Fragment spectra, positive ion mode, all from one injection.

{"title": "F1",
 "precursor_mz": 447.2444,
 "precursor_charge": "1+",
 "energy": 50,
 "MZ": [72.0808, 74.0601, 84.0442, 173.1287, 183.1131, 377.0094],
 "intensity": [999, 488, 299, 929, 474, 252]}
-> Tentative composition C19H35N4O8+. Estimated probability 0.54. It comes off at 8.0 min.
Peak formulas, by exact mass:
  183.1131 C9H15N2O2+
  173.1287 C8H17N2O2+
  84.0442 C4H6NO+
  74.0601 C3H8NO+
  72.0808 C4H10N+

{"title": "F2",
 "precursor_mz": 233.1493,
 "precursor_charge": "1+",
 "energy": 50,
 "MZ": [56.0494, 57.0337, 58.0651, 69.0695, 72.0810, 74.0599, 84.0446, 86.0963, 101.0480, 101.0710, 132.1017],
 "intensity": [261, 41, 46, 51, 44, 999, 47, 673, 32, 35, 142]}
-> Likely formula C10H20N2O4 ([M+H]+, ion C10H21N2O4+). Class: Carboxylic acids and derivatives. Estimated probability 0.98. It comes off at 8.1 min.
Ranked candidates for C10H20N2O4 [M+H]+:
  Threonylleucine, CC(C)CC(NC(=O)C(N)C(C)O)C(=O)O: 30%
  Thr-Ile, CCC(C)C(NC(=O)C(N)C(C)O)C(=O)O: 10%
  other: 60%
Peak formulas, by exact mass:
  132.1017 C6H14NO2+
  86.0963 C5H12N+
  84.0446 C4H6NO+
  74.0599 C3H8NO+
  72.0810 C4H10N+
  69.0695 C5H9+
  58.0651 C3H8N+
  57.0337 C3H5O+
  56.0494 C3H6N+

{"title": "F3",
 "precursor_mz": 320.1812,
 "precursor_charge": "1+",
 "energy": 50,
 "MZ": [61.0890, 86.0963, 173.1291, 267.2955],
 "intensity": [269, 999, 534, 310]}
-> Likely formula C13H25N3O6 ([M+H]+, ion C13H26N3O6+). A better scan would help confirm this. Estimated probability 0.93. It comes off at 8.1 min.
Ranked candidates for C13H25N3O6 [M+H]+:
  Ser-Leu-Thr, CC(C)CC(NC(=O)C(N)CO)C(=O)NC(C(=O)O)C(C)O: 12%
  Ser-Ile-Thr, CCC(C)C(NC(=O)C(N)CO)C(=O)NC(C(=O)O)C(C)O: 4%
  other: 84%
Peak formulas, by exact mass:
  173.1291 C8H17N2O2+
  86.0963 C5H12N+

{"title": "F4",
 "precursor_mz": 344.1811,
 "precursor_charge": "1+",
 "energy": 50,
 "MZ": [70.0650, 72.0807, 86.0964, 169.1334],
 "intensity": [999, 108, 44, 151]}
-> [M+H]+ of C15H25N3O6; a weak lead is Pro-Glu-Val, CC(C)C(NC(=O)C(CCC(=O)O)NC(=O)C1CCCN1)C(=O)O or something close to it. Estimated probability 0.56. It comes off at 8.1 min.
Ranked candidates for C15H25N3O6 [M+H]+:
  Pro-Glu-Val, CC(C)C(NC(=O)C(CCC(=O)O)NC(=O)C1CCCN1)C(=O)O: 56%
  other: 44%
Peak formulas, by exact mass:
  169.1334 C9H17N2O+
  86.0964 C5H12N+
  72.0807 C4H10N+
  70.0650 C4H8N+

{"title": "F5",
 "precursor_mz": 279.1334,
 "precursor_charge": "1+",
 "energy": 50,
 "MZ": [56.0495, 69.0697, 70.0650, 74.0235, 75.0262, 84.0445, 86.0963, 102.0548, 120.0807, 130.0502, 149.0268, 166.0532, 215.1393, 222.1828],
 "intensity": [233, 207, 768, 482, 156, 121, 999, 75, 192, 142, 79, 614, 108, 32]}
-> Tentative composition C14H19N2O4+. This ion alone may not settle the call. Estimated probability 0.65. It comes off at 8.0 min.
Peak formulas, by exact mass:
  166.0532 C11H6N2+•
  130.0502 C5H8NO3+
  120.0807 C8H10N+
  102.0548 C4H8NO2+
  86.0963 C5H12N+
  84.0445 C4H6NO+
  74.0235 C2H4NO2+
  70.0650 C4H8N+
  69.0697 C5H9+
  56.0495 C3H6N+

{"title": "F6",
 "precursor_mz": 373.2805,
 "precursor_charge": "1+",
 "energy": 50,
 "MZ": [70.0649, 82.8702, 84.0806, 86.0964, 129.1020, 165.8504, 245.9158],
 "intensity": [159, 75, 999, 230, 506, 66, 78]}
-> [M+H]+ of C18H36N4O4; a weak lead is Leu-Lys-Leu, CC(C)CC(N)C(=O)NC(CCCCN)C(=O)NC(CC(C)C)C(=O)O or something close to it. Class: Polypeptides. Estimated probability 0.52. It comes off at 8.1 min.
Peak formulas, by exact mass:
  129.1020 C6H13N2O+
  86.0964 C5H12N+
  84.0806 C5H10N+
  70.0649 C4H8N+

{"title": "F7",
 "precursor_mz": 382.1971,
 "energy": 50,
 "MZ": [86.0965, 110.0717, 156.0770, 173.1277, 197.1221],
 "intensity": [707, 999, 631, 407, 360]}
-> Likely formula C18H27N3O6 ([M+H]+, ion C18H28N3O6+). A better scan would help confirm this. Estimated probability 0.91. It comes off at 8.0 min.
Peak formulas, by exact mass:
  173.1277 C8H17N2O2+
  156.0770 C6H10N3O2+
  110.0717 C5H8N3+
  86.0965 C5H12N+

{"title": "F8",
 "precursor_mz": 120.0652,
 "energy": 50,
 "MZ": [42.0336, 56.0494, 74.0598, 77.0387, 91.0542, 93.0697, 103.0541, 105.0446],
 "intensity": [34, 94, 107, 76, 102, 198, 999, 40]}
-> The ion is C4H10NO3+. The spectrum may be mixed. It comes off at 8.1 min.

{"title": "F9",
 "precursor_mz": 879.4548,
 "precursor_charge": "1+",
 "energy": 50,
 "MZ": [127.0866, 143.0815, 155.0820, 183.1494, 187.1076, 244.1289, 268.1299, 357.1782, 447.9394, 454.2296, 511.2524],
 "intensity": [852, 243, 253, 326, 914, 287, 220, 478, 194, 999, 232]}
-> Tentative composition C39H63N10O13+. Estimated probability 0.68. It comes off at 8.0 min.
Peak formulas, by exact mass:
  357.1782 C16H21N8O2+
  244.1289 C10H18N3O4+
  187.1076 C8H15N2O3+
  183.1494 C10H19N2O+
  155.0820 C7H11N2O2+
  143.0815 C6H11N2O2+
  127.0866 C6H11N2O+

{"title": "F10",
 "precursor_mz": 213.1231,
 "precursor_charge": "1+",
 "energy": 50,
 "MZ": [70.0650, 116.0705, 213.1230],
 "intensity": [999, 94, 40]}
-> [M+H]+ of C10H16N2O3; a weak lead is Pro-Pro, O=C(O)C1CCCN1C(=O)C1CCCN1 or something close to it. Class: Carboxylic acids and derivatives. Estimated probability 0.68. It comes off at 8.0 min.
Ranked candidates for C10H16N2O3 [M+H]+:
  Pro-Pro, O=C(O)C1CCCN1C(=O)C1CCCN1: 68%
  other: 32%
Peak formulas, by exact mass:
  213.1230 C10H17N2O3+ (precursor)
  116.0705 C5H10NO2+ (loss of C5H7NO)
  70.0650 C4H8N+

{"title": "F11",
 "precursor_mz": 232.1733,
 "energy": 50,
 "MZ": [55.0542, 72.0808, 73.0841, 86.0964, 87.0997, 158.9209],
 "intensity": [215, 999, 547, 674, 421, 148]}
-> [M+H]+ of C11H22N2O3; a weak lead is ValylIsoleucine, CCC(C)C(NC(=O)C(N)C(C)C)C(=O)O or something close to it. Class: Carboxylic acids and derivatives. The selected precursor is its M+1 isotope peak. Estimated probability 0.51. It comes off at 8.1 min.

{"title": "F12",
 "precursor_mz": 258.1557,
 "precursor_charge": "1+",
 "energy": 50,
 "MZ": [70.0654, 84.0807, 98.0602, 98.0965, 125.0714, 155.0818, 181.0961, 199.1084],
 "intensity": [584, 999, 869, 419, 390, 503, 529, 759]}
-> Likely formula C10H19N5O3 ([M+H]+, ion C10H20N5O3+). A better scan would help confirm this. Estimated probability 0.91. It comes off at 8.0 min.
Ranked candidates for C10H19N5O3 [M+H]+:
  CC(O)C1NC(=O)C(CCCNC(=N)N)NC1=O (in silico): 20%
  other: 80%
Peak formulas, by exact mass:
  199.1084 C9H15N2O3+ (loss of CH5N3)
  181.0961 C9H13N2O2+ (loss of CH7N3O)
  155.0818 C7H11N2O2+
  125.0714 C6H9N2O+
  98.0965 C6H12N+
  98.0602 C5H8NO+
  84.0807 C5H10N+
  70.0654 C4H8N+

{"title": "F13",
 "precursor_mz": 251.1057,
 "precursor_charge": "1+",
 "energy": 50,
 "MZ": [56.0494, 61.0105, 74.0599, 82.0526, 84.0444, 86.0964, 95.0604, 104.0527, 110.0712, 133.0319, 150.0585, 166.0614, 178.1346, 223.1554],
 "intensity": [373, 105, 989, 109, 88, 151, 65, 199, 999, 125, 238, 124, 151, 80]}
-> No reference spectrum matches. No confident formula. Small ions: 110.0712 C5H8N3+, 95.0604 C5H7N2+, 86.0964 C5H12N+, 84.0444 C4H6NO+, 74.0599 C3H8NO+, 56.0494 C3H6N+. It comes off at 8.1 min.

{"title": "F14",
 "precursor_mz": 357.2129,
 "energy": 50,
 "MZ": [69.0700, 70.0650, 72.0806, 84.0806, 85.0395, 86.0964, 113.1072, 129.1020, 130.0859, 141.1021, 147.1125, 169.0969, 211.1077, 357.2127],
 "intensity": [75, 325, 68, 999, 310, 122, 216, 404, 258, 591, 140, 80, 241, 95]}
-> Likely formula C16H28N4O5 ([M+H]+, ion C16H29N4O5+). Estimated probability 0.73. It comes off at 8.1 min.
Ranked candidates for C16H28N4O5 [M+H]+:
  PyroGlu-Val-Lys, CC(C)C(NC(=O)C1CCC(=O)N1)C(=O)NC(CCCCN)C(=O)O: 26%
  other: 74%
Peak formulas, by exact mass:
  357.2127 C16H29N4O5+ (precursor)
  211.1077 C10H15N2O3+
  169.0969 C8H13N2O2+
  147.1125 C6H15N2O2+
  141.1021 C7H13N2O+
  130.0859 C6H12NO2+
  129.1020 C6H13N2O+
  113.1072 C6H13N2+
  86.0964 C5H12N+
  85.0395 C3H5N2O+
  84.0806 C5H10N+
  72.0806 C4H10N+
  70.0650 C4H8N+
  69.0700 C5H9+

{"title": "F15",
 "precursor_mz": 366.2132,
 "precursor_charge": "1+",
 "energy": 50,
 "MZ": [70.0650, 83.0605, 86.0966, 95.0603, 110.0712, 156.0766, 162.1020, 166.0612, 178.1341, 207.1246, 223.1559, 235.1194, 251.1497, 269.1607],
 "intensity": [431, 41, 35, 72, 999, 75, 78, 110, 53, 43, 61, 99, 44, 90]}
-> [M+H]+ of C17H27N5O4; a weak lead is CCC(C)C(NC(=O)C(Cc1cnc[nH]1)NC(=O)C1CCCN1)C(=O)O or something close to it. Class: Carboxylic acids and derivatives. Estimated probability 0.51. It comes off at 8.1 min.
Ranked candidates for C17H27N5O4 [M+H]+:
  CC(C)CC(NC(=O)C(Cc1cnc[nH]1)NC(=O)C1CCCN1)C(=O)O: 29%
  CCC(C)C(NC(=O)C(Cc1cnc[nH]1)NC(=O)C1CCCN1)C(=O)O: 14%
  other: 57%
Peak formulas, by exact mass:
  269.1607 C12H21N4O3+ (loss of C5H7NO)
  251.1497 C12H19N4O2+
  235.1194 C11H15N4O2+
  223.1559 C11H19N4O+
  207.1246 C10H15N4O+
  178.1341 C10H16N3+
  166.0612 C7H8N3O2+
  162.1020 C9H12N3+
  156.0766 C6H10N3O2+
  110.0712 C5H8N3+
  95.0603 C5H7N2+
  83.0605 C4H7N2+
  70.0650 C4H8N+

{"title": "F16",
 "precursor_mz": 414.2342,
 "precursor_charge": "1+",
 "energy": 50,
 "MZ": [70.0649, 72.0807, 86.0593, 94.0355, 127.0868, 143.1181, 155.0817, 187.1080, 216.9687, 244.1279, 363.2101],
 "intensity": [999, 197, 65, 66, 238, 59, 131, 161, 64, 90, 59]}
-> [M+H]+ of C18H31N5O6; a weak lead is CC(N)C(=O)NC(C(=O)NCC(=O)N1CCCC1C(=O)NC(C)C(=O)O)C(C)C or something close to it. Class: Polypeptides. Estimated probability 0.51. It comes off at 8.0 min.
Ranked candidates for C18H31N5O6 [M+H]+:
  CC(N)C(=O)NC(C(=O)NCC(=O)N1CCCC1C(=O)NC(C)C(=O)O)C(C)C: 39%
  CC(NC(=O)C1CCCN1C(=O)CNC(=O)C(C)NC(=O)C(N)C(C)C)C(=O)O (in silico): 3%
  other: 58%
Peak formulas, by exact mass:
  244.1279 C10H18N3O4+
  187.1080 C8H15N2O3+
  155.0817 C7H11N2O2+
  143.1181 C7H15N2O+
  127.0868 C6H11N2O+
  86.0593 C4H8NO+
  72.0807 C4H10N+
  70.0649 C4H8N+

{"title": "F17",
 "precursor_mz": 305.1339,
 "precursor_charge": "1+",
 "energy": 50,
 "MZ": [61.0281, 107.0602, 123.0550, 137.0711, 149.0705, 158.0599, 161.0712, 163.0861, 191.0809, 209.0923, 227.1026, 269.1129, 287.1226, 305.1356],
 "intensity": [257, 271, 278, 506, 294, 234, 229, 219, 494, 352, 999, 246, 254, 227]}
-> Likely Deoxyfructosazine, OCC(O)C(O)Cc1cnc(C(O)C(O)C(O)CO)cn1 or a close isomer (C12H20N2O7, [M+H]+). Class: Diazines. Estimated probability 0.78. It comes off at 8.1 min.
Ranked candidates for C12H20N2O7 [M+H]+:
  Deoxyfructosazine, OCC(O)C(O)Cc1cnc(C(O)C(O)C(O)CO)cn1: 31%
  OCC(O)C(O)Cc1cncc(C(O)C(O)C(O)CO)n1: 11%
  other: 58%
Peak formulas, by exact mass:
  305.1356 C12H21N2O7+ (precursor)
  287.1226 C12H19N2O6+ (loss of H2O)
  269.1129 C12H17N2O5+ (loss of 2 H2O)
  227.1026 C10H15N2O4+ (loss of C2H6O3)
  209.0923 C10H13N2O3+ (loss of C2H8O4)
  191.0809 C10H11N2O2+
  163.0861 C9H11N2O+
  161.0712 C9H9N2O+
  158.0599 C10H8NO+
  149.0705 C8H9N2O+
  137.0711 C7H9N2O+
  123.0550 C6H7N2O+
  107.0602 C6H7N2+
  61.0281 C2H5O2+

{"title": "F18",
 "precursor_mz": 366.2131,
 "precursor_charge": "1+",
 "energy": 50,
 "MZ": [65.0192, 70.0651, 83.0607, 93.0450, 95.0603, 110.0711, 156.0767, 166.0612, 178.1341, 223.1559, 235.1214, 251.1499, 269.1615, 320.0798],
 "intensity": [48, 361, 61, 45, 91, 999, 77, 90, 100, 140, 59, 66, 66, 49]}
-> [M+H]+ of C17H27N5O4; a weak lead is CCC(C)C(NC(=O)C(Cc1cnc[nH]1)NC(=O)C1CCCN1)C(=O)O or something close to it. Class: Carboxylic acids and derivatives. Estimated probability 0.51. It comes off at 8.0 min.
Ranked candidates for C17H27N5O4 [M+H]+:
  CC(C)CC(NC(=O)C(Cc1cnc[nH]1)NC(=O)C1CCCN1)C(=O)O: 29%
  CCC(C)C(NC(=O)C(Cc1cnc[nH]1)NC(=O)C1CCCN1)C(=O)O: 14%
  other: 57%
Peak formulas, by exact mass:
  251.1499 C12H19N4O2+
  223.1559 C11H19N4O+
  178.1341 C10H16N3+
  166.0612 C7H8N3O2+
  156.0767 C6H10N3O2+
  110.0711 C5H8N3+
  95.0603 C5H7N2+
  93.0450 C5H5N2+
  83.0607 C4H7N2+
  70.0651 C4H8N+

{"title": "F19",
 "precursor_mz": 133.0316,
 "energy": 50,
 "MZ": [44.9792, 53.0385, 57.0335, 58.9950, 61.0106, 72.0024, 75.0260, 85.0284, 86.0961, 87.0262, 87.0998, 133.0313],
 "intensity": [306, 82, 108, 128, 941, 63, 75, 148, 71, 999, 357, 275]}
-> Likely formula C5H8O2S ([M+H]+, ion C5H9O2S+). Estimated probability 0.73. It comes off at 8.0 min.
Ranked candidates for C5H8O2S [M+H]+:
  3-methylsulfanyloxolan-2-one, CSC1CCOC1=O: 19%
  other: 81%
Peak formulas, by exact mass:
  133.0313 C5H9O2S+ (precursor)
  87.0262 C4H7S+ (loss of CH2O2)
  85.0284 C4H5O2+ (loss of CH4S)
  75.0260 C3H7S+ (loss of C2H2O2)
  61.0106 C2H5S+ (loss of C3H4O2)
  58.9950 C2H3S+ (loss of C3H6O2)
  57.0335 C3H5O+ (loss of C2H4OS)
  53.0385 C4H5+ (loss of CH4O2S)
  44.9792 CHS+ (loss of C4H8O2)

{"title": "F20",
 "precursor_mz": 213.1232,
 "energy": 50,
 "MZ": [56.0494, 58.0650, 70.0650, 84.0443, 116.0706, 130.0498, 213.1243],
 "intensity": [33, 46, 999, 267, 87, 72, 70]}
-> [M+H]+ of C10H16N2O3; a weak lead is Pro-Pro, O=C(O)C1CCCN1C(=O)C1CCCN1 or something close to it. Class: Carboxylic acids and derivatives. Estimated probability 0.67. It comes off at 8.1 min.
Ranked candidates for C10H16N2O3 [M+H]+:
  Pro-Pro, O=C(O)C1CCCN1C(=O)C1CCCN1: 67%
  other: 33%
Peak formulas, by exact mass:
  213.1243 C10H17N2O3+ (precursor)
  130.0498 C5H8NO3+ (loss of C5H9N)
  116.0706 C5H10NO2+ (loss of C5H7NO)
  84.0443 C4H6NO+
  70.0650 C4H8N+
  58.0650 C3H8N+

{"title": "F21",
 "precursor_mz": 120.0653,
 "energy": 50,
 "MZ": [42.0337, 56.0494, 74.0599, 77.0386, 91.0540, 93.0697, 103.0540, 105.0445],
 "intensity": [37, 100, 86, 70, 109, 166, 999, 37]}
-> The ion is C4H10NO3+. The spectrum may be mixed. It comes off at 8.0 min.

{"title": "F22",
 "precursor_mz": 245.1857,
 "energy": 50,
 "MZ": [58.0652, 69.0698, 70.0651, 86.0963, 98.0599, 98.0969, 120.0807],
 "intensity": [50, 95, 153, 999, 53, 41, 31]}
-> [M+H]+ of C12H24N2O3; a weak lead is H-Leu-Ile-OH, CCC(C)C(NC(=O)C(N)CC(C)C)C(=O)O or something close to it. Class: Carboxylic acids and derivatives. Estimated probability 0.57. It comes off at 8.1 min.
Peak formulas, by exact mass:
  98.0969 C6H12N+
  98.0599 C5H8NO+
  86.0963 C5H12N+
  70.0651 C4H8N+
  69.0698 C5H9+
  58.0652 C3H8N+

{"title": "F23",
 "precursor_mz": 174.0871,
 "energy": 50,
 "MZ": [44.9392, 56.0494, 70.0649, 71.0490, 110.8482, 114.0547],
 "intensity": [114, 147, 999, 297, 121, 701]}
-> Tentatively 2-oxoarginine, N=C(N)NCCCC(=O)C(=O)O (C6H11N3O3, [M+H]+). Class: Carboxylic acids and derivatives. Estimated probability 0.68. It comes off at 8.0 min.
Ranked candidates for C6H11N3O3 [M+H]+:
  2-oxoarginine, N=C(N)NCCCC(=O)C(=O)O: 68%
  other: 32%
Peak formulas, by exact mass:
  114.0547 C5H8NO2+ (loss of CH4N2O)
  71.0490 C4H7O+
  70.0649 C4H8N+
  56.0494 C3H6N+

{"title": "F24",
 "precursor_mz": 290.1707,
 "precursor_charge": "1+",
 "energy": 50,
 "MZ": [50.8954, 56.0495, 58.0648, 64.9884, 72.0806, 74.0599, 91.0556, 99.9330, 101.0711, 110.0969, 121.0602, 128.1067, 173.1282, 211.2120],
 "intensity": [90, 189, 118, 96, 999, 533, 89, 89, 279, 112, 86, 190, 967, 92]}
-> [M+H]+ of C12H23N3O5; a weak lead is Thr-Val-Ala, CC(NC(=O)C(NC(=O)C(N)C(C)O)C(C)C)C(=O)O or something close to it. Estimated probability 0.60. It comes off at 8.0 min.
Ranked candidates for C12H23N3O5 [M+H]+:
  Thr-Val-Ala, CC(NC(=O)C(NC(=O)C(N)C(C)O)C(C)C)C(=O)O: 60%
  other: 40%
Peak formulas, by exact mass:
  173.1282 C8H17N2O2+
  128.1067 C7H14NO+
  121.0602 C3H9N2O3+
  110.0969 C7H12N+
  101.0711 C4H9N2O+
  74.0599 C3H8NO+
  72.0806 C4H10N+
  58.0648 C3H8N+
  56.0495 C3H6N+

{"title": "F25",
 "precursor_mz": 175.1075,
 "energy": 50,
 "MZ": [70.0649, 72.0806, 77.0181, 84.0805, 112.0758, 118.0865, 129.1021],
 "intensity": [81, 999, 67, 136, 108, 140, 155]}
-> [M+H]+ of C7H14N2O3; a weak lead is Gly-Val, CC(C)C(NC(=O)CN)C(=O)O or something close to it. Class: Carboxylic acids and derivatives. Estimated probability 0.57. It comes off at 8.1 min.
Ranked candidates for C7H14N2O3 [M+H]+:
  Gly-Val, CC(C)C(NC(=O)CN)C(=O)O: 57%
  Glycylnorvaline, CCCC(NC(=O)CN)C(=O)O: 4%
  other: 39%
Peak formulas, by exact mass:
  129.1021 C6H13N2O+ (loss of CH2O2)
  118.0865 C5H12NO2+ (loss of C2H3NO)
  112.0758 C6H10NO+ (loss of CH5NO2)
  84.0805 C5H10N+ (loss of C2H5NO3)
  72.0806 C4H10N+
  70.0649 C4H8N+

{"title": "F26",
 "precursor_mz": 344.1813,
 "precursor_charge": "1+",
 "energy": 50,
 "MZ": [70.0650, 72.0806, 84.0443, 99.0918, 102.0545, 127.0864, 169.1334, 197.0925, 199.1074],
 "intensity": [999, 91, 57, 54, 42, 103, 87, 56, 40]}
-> [M+H]+ of C15H25N3O6; a weak lead is Pro-Glu-Val, CC(C)C(NC(=O)C(CCC(=O)O)NC(=O)C1CCCN1)C(=O)O or something close to it. Estimated probability 0.56. It comes off at 8.0 min.
Ranked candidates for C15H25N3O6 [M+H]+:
  Pro-Glu-Val, CC(C)C(NC(=O)C(CCC(=O)O)NC(=O)C1CCCN1)C(=O)O: 56%
  other: 44%
Peak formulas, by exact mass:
  199.1074 C9H15N2O3+
  197.0925 C9H13N2O3+
  169.1334 C9H17N2O+
  127.0864 C6H11N2O+
  102.0545 C4H8NO2+
  99.0918 C5H11N2+
  84.0443 C4H6NO+
  72.0806 C4H10N+
  70.0650 C4H8N+

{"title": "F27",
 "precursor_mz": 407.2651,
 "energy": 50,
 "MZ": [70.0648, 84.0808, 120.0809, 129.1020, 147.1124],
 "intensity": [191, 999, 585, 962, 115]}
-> [M+H]+ of C21H34N4O4; a weak lead is Lys-Phe-Leu, CC(C)CC(NC(=O)C(Cc1ccccc1)NC(=O)C(N)CCCCN)C(=O)O or something close to it. Class: Polypeptides. Estimated probability 0.53. It comes off at 8.0 min.
Ranked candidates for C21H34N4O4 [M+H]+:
  Lys-Phe-Leu, CC(C)CC(NC(=O)C(Cc1ccccc1)NC(=O)C(N)CCCCN)C(=O)O: 8%
  Lys-Phe-Ile, CCC(C)C(NC(=O)C(Cc1ccccc1)NC(=O)C(N)CCCCN)C(=O)O: 5%
  other: 87%
Peak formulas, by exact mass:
  147.1124 C6H15N2O2+
  129.1020 C6H13N2O+
  120.0809 C8H10N+
  84.0808 C5H10N+
  70.0648 C4H8N+

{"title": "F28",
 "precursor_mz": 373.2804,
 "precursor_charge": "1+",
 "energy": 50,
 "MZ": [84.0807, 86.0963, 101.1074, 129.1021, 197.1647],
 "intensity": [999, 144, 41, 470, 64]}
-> [M+H]+ of C18H36N4O4; a weak lead is Leu-Lys-Leu, CC(C)CC(N)C(=O)NC(CCCCN)C(=O)NC(CC(C)C)C(=O)O or something close to it. Class: Polypeptides. Estimated probability 0.53. It comes off at 8.0 min.
Peak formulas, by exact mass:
  197.1647 C11H21N2O+
  129.1021 C6H13N2O+
  101.1074 C5H13N2+
  86.0963 C5H12N+
  84.0807 C5H10N+

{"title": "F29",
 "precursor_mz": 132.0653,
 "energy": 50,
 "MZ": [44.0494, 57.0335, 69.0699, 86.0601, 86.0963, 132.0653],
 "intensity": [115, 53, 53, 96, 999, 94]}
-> The ion is C5H10NO3+. Much of the strong signal is not assigned to this ion. The spectrum may be mixed. It comes off at 8.0 min.

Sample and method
Organism or sample type: Escherichia coli
Acquired on: Thermo Orbitrap Exploris 240
Dose: 4x MIC
Material: culture supernatant
Strain: clinical isolate
Time: 2 h
This injection: treatment: 4MIC CZA - 0MIC TGC; timepoint: 2h
Title: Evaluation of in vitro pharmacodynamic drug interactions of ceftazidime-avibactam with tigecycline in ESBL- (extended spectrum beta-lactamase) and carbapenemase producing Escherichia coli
